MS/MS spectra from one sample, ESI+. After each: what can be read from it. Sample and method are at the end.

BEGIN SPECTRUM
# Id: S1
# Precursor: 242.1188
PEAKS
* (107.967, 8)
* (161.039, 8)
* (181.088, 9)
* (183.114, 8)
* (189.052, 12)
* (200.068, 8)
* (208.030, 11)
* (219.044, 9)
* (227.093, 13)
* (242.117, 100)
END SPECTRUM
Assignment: The ion is C15H16NO2+. A better scan would help confirm this. Eluted at 337 s.

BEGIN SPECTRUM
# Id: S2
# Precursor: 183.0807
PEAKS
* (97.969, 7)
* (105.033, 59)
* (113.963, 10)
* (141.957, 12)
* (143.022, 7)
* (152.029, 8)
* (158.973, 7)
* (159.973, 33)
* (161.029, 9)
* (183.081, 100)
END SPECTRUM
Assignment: Benzophenone, O=C(c1ccccc1)c1ccccc1; C13H10O, [M+H]+. No standard was run. Eluted at 338 s.

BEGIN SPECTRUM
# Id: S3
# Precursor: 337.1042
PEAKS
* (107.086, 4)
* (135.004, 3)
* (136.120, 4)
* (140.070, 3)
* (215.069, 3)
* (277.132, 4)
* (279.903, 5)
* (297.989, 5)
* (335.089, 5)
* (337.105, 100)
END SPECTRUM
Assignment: Ion formula probably C18H18NaO5+. Another ion of the same compound would help confirm this. Eluted at 342 s.

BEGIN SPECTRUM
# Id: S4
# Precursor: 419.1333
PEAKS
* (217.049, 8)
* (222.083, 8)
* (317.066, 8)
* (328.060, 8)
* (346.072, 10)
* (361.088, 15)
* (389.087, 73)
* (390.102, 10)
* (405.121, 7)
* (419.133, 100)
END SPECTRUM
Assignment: Ion C21H23O9+, likely [M+H]+ of C21H22O9; structure open. Class: Flavonoids. Confidence 0.84. Eluted at 343 s.
Peak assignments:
- 419.133 = C21H23O9+ precursor
- 389.087 = C19H17O9+ (loss of C2H6)
- 317.066 = C16H13O7+ (loss of C5H10O2)
- 217.049 = C12H9O4+

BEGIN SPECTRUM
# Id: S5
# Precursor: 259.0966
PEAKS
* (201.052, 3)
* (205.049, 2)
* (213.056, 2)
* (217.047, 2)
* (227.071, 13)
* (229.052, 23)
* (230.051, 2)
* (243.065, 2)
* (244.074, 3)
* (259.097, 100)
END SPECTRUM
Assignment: The ion is C15H15O4+. A better scan would help confirm this. Eluted at 346 s.

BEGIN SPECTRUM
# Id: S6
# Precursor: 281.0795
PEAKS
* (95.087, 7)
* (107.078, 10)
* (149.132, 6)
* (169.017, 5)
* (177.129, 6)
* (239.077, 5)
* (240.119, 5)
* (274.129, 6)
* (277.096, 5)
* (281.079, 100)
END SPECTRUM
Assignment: Ion formula probably C15H14NaO4+. A better scan would help confirm this. Eluted at 348 s.

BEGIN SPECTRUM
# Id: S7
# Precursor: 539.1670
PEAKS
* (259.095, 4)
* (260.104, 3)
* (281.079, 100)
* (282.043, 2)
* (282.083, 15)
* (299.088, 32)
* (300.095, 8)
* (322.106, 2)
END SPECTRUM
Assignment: The ion is C30H28NaO8+. A better scan would help confirm this. Confidence 0.90. Eluted at 348 s.
Peak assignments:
- 281.079 = C15H14NaO4+

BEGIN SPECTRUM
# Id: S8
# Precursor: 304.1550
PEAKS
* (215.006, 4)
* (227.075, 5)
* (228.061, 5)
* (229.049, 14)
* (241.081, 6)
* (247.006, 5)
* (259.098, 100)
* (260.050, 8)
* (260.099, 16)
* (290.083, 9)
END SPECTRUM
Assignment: Ion formula probably C17H22NO4+. Confidence 0.73. Eluted at 349 s.
Peak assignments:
- 259.098 = C15H15O4+ (loss of C2H7N)

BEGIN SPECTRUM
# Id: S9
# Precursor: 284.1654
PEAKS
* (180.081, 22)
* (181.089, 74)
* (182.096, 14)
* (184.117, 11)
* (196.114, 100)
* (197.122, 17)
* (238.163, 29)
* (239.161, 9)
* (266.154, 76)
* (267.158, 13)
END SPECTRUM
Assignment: Ion C18H22NO2+, likely [M+H]+ of C18H21NO2; structure open. A better scan would help confirm this. Confidence 0.76. Eluted at 351 s.
Peak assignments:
- 266.154 = C18H20NO+ (loss of H2O)
- 182.096 = C13H12N+ (loss of C5H10O2)
- 181.089 = C13H11N+•
- 180.081 = C13H10N+ (loss of C5H12O2)

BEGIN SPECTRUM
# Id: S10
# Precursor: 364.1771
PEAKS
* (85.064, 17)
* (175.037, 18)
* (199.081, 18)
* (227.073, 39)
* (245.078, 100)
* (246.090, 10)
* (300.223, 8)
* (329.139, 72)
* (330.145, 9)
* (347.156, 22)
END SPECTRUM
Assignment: Ion formula probably C19H26NO6+. A better scan would help confirm this. Much of the strong signal is not assigned to this ion. Eluted at 355 s.

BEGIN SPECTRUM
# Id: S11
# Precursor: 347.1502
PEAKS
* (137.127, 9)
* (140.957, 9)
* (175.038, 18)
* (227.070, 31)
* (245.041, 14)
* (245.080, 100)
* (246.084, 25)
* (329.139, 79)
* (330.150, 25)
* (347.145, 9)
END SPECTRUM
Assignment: Ion formula probably C19H23O6+. Class: Coumarins and derivatives. Confidence 0.57. Eluted at 356 s.
Structure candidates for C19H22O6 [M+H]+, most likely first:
- 0.15 CC(C)CC(=O)OC1C(O)c2c(ccc3ccc(=O)oc23)OC1(C)C
- 0.11 CC1(C)Oc2ccc3ccc(=O)oc3c2C(O)C1OC1CCCCO1
- 0.04 CC(C)CC(=O)OC1c2c(ccc3ccc(=O)oc23)OC(C)(C)C1O
- 0.70 other
Peak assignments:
- 329.139 = C19H21O5+ (loss of H2O)
- 245.080 = C14H13O4+ (loss of C5H10O2)
- 227.070 = C14H11O3+ (loss of C5H12O3)

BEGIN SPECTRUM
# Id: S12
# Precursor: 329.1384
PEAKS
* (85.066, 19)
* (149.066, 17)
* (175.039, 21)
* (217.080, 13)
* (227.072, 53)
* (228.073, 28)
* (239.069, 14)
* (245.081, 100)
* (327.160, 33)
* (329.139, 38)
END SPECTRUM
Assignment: Ion C19H21O5+, likely [M+H]+ of C19H20O5; structure open. Class: Coumarins and derivatives. Confidence 0.84. Eluted at 356 s.
Structure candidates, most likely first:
- 0.06 CC1(C)Oc2ccc3ccc(=O)oc3c2C(O)C1OC1CCCCO1 as [M+H-H2O]+
- 0.05 CC=C(C)C(=O)C1c2c(ccc3ccc(=O)oc23)OC(C)(C)C1O as [M+H]+
- 0.89 other
Peak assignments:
- 329.139 = C19H21O5+ precursor
- 245.081 = C14H13O4+ (loss of C5H8O)
- 227.072 = C14H11O3+ (loss of C5H10O2)
- 175.039 = C10H7O3+ (loss of C9H14O2)
- 85.066 = C5H9O+

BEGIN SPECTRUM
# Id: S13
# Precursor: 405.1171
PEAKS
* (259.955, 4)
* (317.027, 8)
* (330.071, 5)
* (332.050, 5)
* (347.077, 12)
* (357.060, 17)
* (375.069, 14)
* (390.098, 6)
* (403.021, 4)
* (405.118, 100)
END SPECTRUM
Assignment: The ion is C20H21O9+. A better scan would help confirm this. Eluted at 358 s.

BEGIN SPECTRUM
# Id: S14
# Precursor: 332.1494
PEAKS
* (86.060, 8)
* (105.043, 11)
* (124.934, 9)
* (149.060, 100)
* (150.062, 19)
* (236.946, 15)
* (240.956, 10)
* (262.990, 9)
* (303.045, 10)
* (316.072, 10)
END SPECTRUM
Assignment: The ion is C18H22NO5+. A better scan would help confirm this. Confidence 0.91. Eluted at 359 s.
Peak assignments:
- 149.060 = C9H9O2+ (loss of C9H13NO3)
- 86.060 = C4H8NO+

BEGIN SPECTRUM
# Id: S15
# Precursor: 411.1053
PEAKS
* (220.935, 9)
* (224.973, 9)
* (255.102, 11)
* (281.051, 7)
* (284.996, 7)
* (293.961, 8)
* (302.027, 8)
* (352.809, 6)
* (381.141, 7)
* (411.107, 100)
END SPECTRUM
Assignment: Ion formula probably C20H20NaO8+. A better scan would help confirm this. Eluted at 363 s.

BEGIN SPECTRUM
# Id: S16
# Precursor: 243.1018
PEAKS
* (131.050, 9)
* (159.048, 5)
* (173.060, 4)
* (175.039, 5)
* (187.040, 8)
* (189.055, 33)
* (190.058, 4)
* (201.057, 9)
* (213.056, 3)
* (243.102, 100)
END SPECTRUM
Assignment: The ion is C15H15O3+. A better scan would help confirm this. Confidence 0.97. Eluted at 365 s.
Structure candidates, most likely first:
- 0.18 Auraptenol, C=C(C)C(O)Cc1c(OC)ccc2ccc(=O)oc12 as [M+H-H2O]+
- 0.07 Meranzin, COc1ccc2ccc(=O)oc2c1CC(O)C(C)(C)O as [M+H-2H2O]+
- 0.04 Micromarin F, COc1ccc2ccc(=O)oc2c1CC=C(C)CO as [M+H-H2O]+
- 0.71 other
Peak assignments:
- 243.102 = C15H15O3+ precursor
- 213.056 = C13H9O3+ (loss of C2H6)
- 189.055 = C11H9O3+ (loss of C4H6)
- 187.040 = C11H7O3+ (loss of C4H8)
- 175.039 = C10H7O3+ (loss of C5H8)
- 173.060 = C11H9O2+ (loss of C4H6O)
- 131.050 = C9H7O+ (loss of C6H8O2)

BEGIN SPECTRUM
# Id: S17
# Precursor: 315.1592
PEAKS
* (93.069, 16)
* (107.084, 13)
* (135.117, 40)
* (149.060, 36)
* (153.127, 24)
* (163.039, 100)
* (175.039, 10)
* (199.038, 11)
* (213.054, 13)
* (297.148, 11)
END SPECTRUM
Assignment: Ion C19H23O4+, likely [M+H]+ of C19H22O4; structure open. Confidence 0.72. Eluted at 370 s.
Structure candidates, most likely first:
- 0.12 CC(=CCOc1ccc2ccc(=O)oc2c1)CCC1OC1(C)C as [M+H]+
- 0.12 Marmin, CC(=CCOc1ccc2ccc(=O)oc2c1)CCC(O)C(C)(C)O as [M+H-H2O]+
- 0.06 C=C(C)C(O)CCC(C)=CCOc1ccc2ccc(=O)oc2c1 as [M+H]+
- 0.03 7-(8-hydroxy-3,7-dimethylocta-2,6-dienoxy)chromen-2-one, CC(=CCCC(C)=CCOc1ccc2ccc(=O)oc2c1)CO as [M+H]+
- 0.67 other
Peak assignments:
- 297.148 = C19H21O3+ (loss of H2O)
- 213.054 = C13H9O3+ (loss of C6H14O)
- 175.039 = C10H7O3+ (loss of C9H16O)
- 163.039 = C9H7O3+ (loss of C10H16O)
- 153.127 = C10H17O+ (loss of C9H6O3)
- 149.060 = C9H9O2+ (loss of C10H14O2)
- 135.117 = C10H15+ (loss of C9H8O4)
- 93.069 = C7H9+

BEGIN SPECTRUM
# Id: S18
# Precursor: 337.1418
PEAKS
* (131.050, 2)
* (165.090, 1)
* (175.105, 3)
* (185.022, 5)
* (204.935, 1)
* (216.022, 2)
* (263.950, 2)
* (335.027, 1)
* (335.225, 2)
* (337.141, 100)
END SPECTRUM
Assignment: Ion formula probably C19H22NaO4+. A better scan would help confirm this. Eluted at 373 s.

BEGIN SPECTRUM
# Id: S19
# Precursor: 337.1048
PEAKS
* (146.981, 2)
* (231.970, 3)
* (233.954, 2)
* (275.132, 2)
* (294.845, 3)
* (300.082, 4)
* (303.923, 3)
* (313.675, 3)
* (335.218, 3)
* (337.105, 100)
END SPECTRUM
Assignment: Ion formula probably C18H18NaO5+. Possibly formed in the source. Eluted at 374 s.

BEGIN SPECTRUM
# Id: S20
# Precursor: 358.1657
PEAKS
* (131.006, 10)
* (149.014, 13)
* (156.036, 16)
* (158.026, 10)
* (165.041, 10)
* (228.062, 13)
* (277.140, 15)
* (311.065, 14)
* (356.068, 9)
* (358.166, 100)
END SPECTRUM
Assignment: Ion formula probably C20H24NO5+. A better scan would help confirm this. Eluted at 376 s.

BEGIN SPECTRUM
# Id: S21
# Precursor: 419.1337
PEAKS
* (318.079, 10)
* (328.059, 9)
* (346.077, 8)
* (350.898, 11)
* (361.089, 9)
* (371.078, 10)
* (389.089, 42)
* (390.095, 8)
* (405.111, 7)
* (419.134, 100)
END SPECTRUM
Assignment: Ion C21H23O9+, likely [M+H]+ of C21H22O9; structure open. Eluted at 379 s.

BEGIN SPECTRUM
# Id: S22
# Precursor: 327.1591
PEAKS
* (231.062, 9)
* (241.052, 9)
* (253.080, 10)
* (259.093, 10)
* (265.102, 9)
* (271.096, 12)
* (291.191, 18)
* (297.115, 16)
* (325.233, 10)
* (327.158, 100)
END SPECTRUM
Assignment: Ion C20H23O4+, likely [M+H]+ of C20H22O4; structure open. Eluted at 388 s.

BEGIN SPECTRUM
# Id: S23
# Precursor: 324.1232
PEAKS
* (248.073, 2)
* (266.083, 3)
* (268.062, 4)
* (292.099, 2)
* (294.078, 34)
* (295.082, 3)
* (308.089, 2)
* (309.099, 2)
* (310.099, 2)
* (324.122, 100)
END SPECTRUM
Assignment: The ion is C19H18NO4+. A better scan would help confirm this. Confidence 0.90. Eluted at 398 s.
Peak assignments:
- 324.122 = C19H18NO4+ precursor
- 294.078 = C17H12NO4+ (loss of C2H6)
- 268.062 = C15H10NO4+ (loss of C4H8)

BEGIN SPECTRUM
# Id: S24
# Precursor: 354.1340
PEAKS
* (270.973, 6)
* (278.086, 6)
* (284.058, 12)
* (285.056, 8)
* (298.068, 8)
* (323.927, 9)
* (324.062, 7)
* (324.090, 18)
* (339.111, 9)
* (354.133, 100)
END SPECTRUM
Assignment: Ion formula probably C20H20NO5+. Eluted at 399 s.

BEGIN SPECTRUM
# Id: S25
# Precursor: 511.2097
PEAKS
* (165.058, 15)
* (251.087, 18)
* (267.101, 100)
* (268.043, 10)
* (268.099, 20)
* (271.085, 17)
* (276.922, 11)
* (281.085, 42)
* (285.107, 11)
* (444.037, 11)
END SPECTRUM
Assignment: The ion is C30H32NaO6+. A better scan would help confirm this. Much of the strong signal is not assigned to this ion. Eluted at 401 s.

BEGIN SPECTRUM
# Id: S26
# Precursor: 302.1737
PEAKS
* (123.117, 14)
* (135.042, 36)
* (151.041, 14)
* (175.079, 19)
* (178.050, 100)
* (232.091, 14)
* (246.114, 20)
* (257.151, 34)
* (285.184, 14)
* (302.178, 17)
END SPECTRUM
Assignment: The ion is C18H24NO3+. A better scan would help confirm this. Eluted at 403 s.

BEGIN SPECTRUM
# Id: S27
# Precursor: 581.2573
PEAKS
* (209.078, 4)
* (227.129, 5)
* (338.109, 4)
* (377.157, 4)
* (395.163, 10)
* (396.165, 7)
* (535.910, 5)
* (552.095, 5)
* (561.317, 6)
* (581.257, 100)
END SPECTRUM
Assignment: Ion formula probably C27H42NaO12+. Eluted at 404 s.

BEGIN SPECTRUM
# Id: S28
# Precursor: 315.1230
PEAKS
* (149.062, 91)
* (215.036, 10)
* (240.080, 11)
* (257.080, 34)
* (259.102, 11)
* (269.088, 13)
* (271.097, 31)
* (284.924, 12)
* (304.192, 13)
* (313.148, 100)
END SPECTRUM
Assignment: Ion formula probably C18H19O5+. Much of the strong signal is not assigned to this ion. Eluted at 406 s.

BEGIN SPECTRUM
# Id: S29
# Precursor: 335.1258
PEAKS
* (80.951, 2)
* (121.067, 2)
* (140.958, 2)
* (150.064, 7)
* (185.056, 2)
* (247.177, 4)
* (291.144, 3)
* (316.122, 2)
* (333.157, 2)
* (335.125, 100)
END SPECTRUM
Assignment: The ion is C19H20NaO4+. Another ion of the same compound would help confirm this. Eluted at 407 s.

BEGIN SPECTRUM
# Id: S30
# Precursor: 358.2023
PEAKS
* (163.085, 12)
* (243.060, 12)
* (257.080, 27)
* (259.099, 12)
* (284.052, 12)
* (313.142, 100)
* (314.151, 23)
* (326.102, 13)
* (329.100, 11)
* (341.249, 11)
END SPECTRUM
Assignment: Ion formula probably C21H28NO4+. A better scan would help confirm this. Eluted at 408 s.

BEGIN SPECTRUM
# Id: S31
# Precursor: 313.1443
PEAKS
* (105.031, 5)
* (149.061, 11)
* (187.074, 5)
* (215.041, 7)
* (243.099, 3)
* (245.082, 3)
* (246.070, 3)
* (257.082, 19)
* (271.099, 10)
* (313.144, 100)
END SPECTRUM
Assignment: Ion C19H21O4+, likely [M+H]+ of C19H20O4; structure open. Eluted at 410 s.

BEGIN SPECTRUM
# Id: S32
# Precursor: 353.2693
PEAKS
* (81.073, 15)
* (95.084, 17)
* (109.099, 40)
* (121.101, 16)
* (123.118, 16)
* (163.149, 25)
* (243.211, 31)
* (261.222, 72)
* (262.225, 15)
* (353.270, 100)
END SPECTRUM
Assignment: Tentatively the lipid MG 18:3 (C21H36O4, [M+H]+). Confidence 0.56. Eluted at 414 s.
Peak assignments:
- 353.270 = C21H37O4+ precursor
- 261.222 = C18H29O+ (loss of C3H8O3)
- 243.211 = C18H27+ (loss of C3H10O4)
- 163.149 = C12H19+ (loss of C9H18O4)
- 123.118 = C9H15+
- 121.101 = C9H13+

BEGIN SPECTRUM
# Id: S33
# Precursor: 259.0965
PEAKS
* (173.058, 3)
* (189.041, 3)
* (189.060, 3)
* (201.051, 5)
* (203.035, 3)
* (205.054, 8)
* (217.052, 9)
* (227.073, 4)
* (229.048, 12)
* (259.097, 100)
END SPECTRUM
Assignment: The ion is C15H15O4+. Eluted at 416 s.

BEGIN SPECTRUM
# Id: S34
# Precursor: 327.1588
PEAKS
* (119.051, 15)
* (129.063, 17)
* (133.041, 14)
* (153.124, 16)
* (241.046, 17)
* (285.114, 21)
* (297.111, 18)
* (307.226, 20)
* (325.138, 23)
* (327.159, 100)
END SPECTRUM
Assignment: Ion formula probably C20H23O4+. A better scan would help confirm this. Much of the strong signal is not assigned to this ion. Eluted at 420 s.

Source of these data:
Organism: Citrus sinensis
Acquired on: maXis 4G
Preparation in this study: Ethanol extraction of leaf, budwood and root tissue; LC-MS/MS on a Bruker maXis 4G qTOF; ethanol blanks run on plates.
Extract: ethanol
Strain: Valencia scion
Material: Leaf
Genotype: rootstock Swingle
Setting: orchard grove
Disease rating: 2.5
Title: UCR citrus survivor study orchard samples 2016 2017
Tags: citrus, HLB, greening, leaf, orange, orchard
